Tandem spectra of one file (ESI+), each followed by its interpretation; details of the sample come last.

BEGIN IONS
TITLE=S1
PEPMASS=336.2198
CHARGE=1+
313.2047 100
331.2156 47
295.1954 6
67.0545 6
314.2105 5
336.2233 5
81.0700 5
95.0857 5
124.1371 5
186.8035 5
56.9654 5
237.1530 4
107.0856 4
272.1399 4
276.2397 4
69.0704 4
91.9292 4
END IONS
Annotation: Fragments with one fitting formula: 81.0700 C6H9+, 67.0545 C5H7+. RT 367 s.

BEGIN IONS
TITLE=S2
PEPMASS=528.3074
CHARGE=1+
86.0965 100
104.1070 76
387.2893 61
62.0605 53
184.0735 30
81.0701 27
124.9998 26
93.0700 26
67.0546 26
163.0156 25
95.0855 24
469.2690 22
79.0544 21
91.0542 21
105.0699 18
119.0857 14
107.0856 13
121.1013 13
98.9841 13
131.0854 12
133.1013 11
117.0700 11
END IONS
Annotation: Tentative composition C27H47NO7P+. Estimated probability 0.65. RT 368 s.
Fragment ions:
  387.2893 = C25H39O3+ (C2H8NO4P lost)
  184.0735 = C5H15NO4P+
  163.0156 = C5H8O4P+
  133.1013 = C10H13+
  131.0854 = C10H11+
  124.9998 = C2H6O4P+
  121.1013 = C9H13+
  119.0857 = C9H11+
  117.0700 = C9H9+
  107.0856 = C8H11+
  105.0699 = C8H9+
  104.1070 = C5H14NO+
  98.9841 = H4O4P+
  95.0855 = C7H11+
  93.0700 = C7H9+
  91.0542 = C7H7+
  86.0965 = C5H12N+
  81.0701 = C6H9+
  79.0544 = C6H7+
  67.0546 = C5H7+
  62.0605 = C2H8NO+

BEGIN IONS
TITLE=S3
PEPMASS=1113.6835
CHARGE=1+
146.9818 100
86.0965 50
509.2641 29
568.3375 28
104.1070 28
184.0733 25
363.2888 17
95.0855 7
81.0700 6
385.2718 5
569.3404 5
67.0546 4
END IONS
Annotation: Tentative composition C56H104N2NaO14P2+. Likely class: Glycerophospholipids. Estimated probability 0.67. RT 368 s.
Fragment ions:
  146.9818 = C2H5NaO4P+
  104.1070 = C5H14NO+
  95.0855 = C7H11+
  86.0965 = C5H12N+
  81.0700 = C6H9+
  67.0546 = C5H7+

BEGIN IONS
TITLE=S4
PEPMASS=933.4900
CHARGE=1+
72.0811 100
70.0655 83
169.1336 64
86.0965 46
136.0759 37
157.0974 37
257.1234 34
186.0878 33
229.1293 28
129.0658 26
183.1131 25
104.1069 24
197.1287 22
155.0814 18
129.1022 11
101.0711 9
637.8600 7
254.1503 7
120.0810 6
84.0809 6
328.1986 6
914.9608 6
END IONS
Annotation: Fragments with one fitting formula: 157.0974 C7H13N2O2+, 136.0759 C8H10NO+, 129.1022 C6H13N2O+, 129.0658 C5H9N2O2+, 120.0810 C8H10N+, 104.1069 C5H14NO+, 101.0711 C4H9N2O+, 86.0965 C5H12N+, 84.0809 C5H10N+, 72.0811 C4H10N+, 70.0655 C4H8N+. RT 369 s.

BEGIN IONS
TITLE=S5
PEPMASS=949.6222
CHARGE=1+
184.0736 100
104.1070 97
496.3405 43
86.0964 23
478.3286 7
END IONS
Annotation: Fragments with one fitting formula: 104.1070 C5H14NO+, 86.0964 C5H12N+. RT 372 s.

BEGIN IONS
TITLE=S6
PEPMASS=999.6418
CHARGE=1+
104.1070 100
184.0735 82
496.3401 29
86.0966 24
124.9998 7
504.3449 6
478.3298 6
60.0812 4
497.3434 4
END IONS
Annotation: Fragments with one fitting formula: 104.1070 C5H14NO+, 86.0966 C5H12N+. RT 372 s.

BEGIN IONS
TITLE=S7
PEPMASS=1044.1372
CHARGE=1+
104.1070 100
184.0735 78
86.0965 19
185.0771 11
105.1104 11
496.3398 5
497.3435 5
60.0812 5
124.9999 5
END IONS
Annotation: Fragments with one fitting formula: 104.1070 C5H14NO+, 86.0965 C5H12N+. RT 373 s.

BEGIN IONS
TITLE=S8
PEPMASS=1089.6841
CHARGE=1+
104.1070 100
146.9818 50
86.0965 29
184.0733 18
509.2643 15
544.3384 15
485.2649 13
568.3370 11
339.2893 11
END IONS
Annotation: Tentative composition C54H104N2NaO14P2+. Estimated probability 0.62. RT 376 s.
Fragment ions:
  146.9818 = C2H5NaO4P+
  104.1070 = C5H14NO+
  86.0965 = C5H12N+

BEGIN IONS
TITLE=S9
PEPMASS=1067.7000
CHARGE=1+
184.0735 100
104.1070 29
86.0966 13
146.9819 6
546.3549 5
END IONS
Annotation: Tentatively the lipid LPC 19:2 (C27H52NO7P, [2M+H]+). Another ion of the same compound would help confirm this. Estimated probability 0.88. RT 376 s.
Fragment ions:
  184.0735 = C5H15NO4P+
  104.1070 = C5H14NO+
  86.0966 = C5H12N+

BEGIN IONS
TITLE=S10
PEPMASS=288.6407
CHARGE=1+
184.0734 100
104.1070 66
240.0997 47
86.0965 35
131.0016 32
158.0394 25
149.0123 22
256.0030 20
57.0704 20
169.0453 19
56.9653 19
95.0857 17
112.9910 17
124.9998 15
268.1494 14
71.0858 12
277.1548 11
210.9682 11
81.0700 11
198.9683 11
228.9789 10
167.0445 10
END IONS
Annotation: Fragments with one fitting formula: 86.0965 C5H12N+, 81.0700 C6H9+, 71.0858 C5H11+, 57.0704 C4H9+. RT 377 s.

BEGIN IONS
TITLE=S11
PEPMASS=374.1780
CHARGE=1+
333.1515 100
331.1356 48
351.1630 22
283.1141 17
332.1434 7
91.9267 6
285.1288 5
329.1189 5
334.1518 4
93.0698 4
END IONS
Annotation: Reads as metal adduct ion. Estimated probability 0.58. RT 379 s.

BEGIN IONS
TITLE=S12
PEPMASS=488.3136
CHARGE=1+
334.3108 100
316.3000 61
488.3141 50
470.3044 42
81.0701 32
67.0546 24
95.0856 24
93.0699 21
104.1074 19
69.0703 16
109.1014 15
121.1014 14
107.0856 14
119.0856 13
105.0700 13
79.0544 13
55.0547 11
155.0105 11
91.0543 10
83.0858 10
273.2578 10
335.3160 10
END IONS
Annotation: Ion C25H47NO6P+, likely [M+H]+ of C25H46NO6P; structure open. Estimated probability 0.86. RT 380 s.
Candidates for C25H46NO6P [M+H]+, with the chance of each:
  CCCCCC=CCC=CCC=CCC=CCCCCNCCOP(=O)(O)OCC(O)CO (in silico) 14%
  CCCCCC=CCC=CCCCCCCCCC#COCC(O)COP(=O)(O)OCCN 6%
  not listed 80%
Fragment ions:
  488.3141 = C25H47NO6P+ (precursor)
  470.3044 = C25H45NO5P+ (H2O lost)
  334.3108 = C22H40NO+ (C3H7O5P lost)
  316.3000 = C22H38N+ (C3H9O6P lost)
  273.2578 = C20H33+
  155.0105 = C3H8O5P+
  121.1014 = C9H13+
  119.0856 = C9H11+
  109.1014 = C8H13+
  107.0856 = C8H11+
  105.0700 = C8H9+
  104.1074 = C5H14NO+
  95.0856 = C7H11+
  93.0699 = C7H9+
  91.0543 = C7H7+
  83.0858 = C6H11+
  81.0701 = C6H9+
  79.0544 = C6H7+
  69.0703 = C5H9+
  67.0546 = C5H7+
  55.0547 = C4H7+

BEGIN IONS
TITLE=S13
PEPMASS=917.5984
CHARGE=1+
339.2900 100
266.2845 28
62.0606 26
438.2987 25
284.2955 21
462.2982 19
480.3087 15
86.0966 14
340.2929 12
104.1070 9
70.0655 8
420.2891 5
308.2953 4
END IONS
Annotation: Tentative composition C44H91N2O13P2+. Another ion of the same compound would help confirm this. Estimated probability 0.51. RT 381 s.
Fragment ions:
  480.3087 = C23H47NO7P+
  462.2982 = C23H45NO6P+
  339.2900 = C21H39O3+
  308.2953 = C20H38NO+
  284.2955 = C18H38NO+
  266.2845 = C18H36N+
  104.1070 = C5H14NO+
  86.0966 = C5H12N+
  70.0655 = C4H8N+
  62.0606 = C2H8NO+

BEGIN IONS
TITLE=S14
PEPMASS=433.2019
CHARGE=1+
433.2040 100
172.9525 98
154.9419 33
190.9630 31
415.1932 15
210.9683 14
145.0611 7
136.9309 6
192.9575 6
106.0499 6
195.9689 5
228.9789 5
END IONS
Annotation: Precursor loses H2O to 415.1932. Fragments with one fitting formula: 145.0611 C5H9N2O3+, 106.0499 C3H8NO3+. RT 381 s.

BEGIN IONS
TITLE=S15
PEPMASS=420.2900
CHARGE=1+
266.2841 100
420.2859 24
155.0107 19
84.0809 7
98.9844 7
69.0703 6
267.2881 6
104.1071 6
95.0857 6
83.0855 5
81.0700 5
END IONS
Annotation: Candidate ion formulas, none certain: C28H38NO2+ (score 0.78, explains 68%). Assuming C28H38NO2+: peaks explained: 104.1071 C5H14NO+, 95.0857 C7H11+, 84.0809 C5H10N+, 83.0855 C6H11+, 81.0700 C6H9+, 69.0703 C5H9+. RT 381 s.

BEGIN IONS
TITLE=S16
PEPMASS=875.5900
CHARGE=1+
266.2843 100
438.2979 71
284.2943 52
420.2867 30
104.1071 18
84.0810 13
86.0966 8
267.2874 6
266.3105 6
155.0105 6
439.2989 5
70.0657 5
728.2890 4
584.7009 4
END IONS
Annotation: Tentative composition C42H89N2O12P2+. Estimated probability 0.58. RT 381 s.
Fragment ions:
  438.2979 = C21H45NO6P+
  420.2867 = C21H43NO5P+
  284.2943 = C18H38NO+
  266.2843 = C18H36N+
  155.0105 = C3H8O5P+
  104.1071 = C5H14NO+
  86.0966 = C5H12N+
  84.0810 = C5H10N+
  70.0657 = C4H8N+

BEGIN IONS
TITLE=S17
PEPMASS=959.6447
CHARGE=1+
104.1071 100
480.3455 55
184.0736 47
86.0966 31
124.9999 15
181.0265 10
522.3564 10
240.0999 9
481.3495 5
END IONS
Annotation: Fragments with one fitting formula: 104.1071 C5H14NO+, 86.0966 C5H12N+. RT 382 s.

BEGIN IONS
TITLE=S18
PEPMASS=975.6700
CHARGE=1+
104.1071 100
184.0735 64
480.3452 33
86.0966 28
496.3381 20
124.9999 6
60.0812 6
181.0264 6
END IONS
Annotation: Fragments with one fitting formula: 104.1071 C5H14NO+, 86.0966 C5H12N+, 60.0812 C3H10N+. RT 384 s.

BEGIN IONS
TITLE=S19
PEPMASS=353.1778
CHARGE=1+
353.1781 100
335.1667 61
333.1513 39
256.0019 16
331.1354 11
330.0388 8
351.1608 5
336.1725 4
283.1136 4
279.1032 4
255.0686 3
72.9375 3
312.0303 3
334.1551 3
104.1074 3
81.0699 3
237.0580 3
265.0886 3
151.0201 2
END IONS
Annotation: Precursor loses H2O to 335.1667. Candidate ion formulas, none certain: C20H22FN4O+ (score 0.48, explains 55%). RT 385 s.

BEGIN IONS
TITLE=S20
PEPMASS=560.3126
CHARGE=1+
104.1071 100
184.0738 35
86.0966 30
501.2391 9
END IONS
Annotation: Likely the lipid LPC 18:1 (C26H52NO7P, [M+K]+). Estimated probability 0.86. RT 386 s.
Fragment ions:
  501.2391 = C23H43KO7P+ (C3H9N lost)
  104.1071 = C5H14NO+
  86.0966 = C5H12N+

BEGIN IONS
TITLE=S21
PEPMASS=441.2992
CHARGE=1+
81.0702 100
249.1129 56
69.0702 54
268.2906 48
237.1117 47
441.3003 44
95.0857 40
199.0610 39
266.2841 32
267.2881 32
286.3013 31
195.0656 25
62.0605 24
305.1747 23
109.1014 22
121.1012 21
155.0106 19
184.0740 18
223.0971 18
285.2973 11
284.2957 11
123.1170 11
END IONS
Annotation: Ion C28H41O4+, likely [M+H]+ of C28H40O4; structure open. This scan alone may not settle the call. Estimated probability 0.81. RT 387 s.
Candidates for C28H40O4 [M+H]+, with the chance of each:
  CC(C)=CCCC(C)=CCC1(CC=C(C)C)C(=O)C(CC=C(C)C)=C(O)C(C(=O)O)=C1C 4%
  CC(=O)C1=C(O)C2(CC=C(C)C)CC(CC=C(C)C)C(C)(C)C(CC=C(C)C)(C1=O)C2=O 3%
  CC(C)=CCC(=O)C1=C(O)C2(C)CC(CC=C(C)C)C(C)(C)C(CC=C(C)C)(C1=O)C2=O 3%
  CC(=O)c1c(O)cc(OCC=C(C)CCC=C(C)C)c(CC=C(C)CCC=C(C)C)c1O 3%
  not listed 87%
Fragment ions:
  441.3003 = C28H41O4+ (precursor)
  305.1747 = C18H25O4+ (C10H16 lost)
  249.1129 = C14H17O4+ (C14H24 lost)
  237.1117 = C13H17O4+
  223.0971 = C12H15O4+
  195.0656 = C10H11O4+
  184.0740 = C9H12O4+•
  123.1170 = C9H15+
  121.1012 = C9H13+
  109.1014 = C8H13+
  95.0857 = C7H11+
  81.0702 = C6H9+
  69.0702 = C5H9+

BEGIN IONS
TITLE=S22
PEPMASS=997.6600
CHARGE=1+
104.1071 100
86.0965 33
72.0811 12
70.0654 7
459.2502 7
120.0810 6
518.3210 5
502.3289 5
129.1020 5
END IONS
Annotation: Fragments with one fitting formula: 120.0810 C8H10N+, 104.1071 C5H14NO+, 86.0965 C5H12N+, 72.0811 C4H10N+, 70.0654 C4H8N+. RT 387 s.

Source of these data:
Organism or sample type: Mus musculus
Instrument: Q Exactive
Material: colon
Method: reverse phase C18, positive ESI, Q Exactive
Extract: methanol-water (1:1)
Project: ABX 3D Mouse Plates 1-16
Accession: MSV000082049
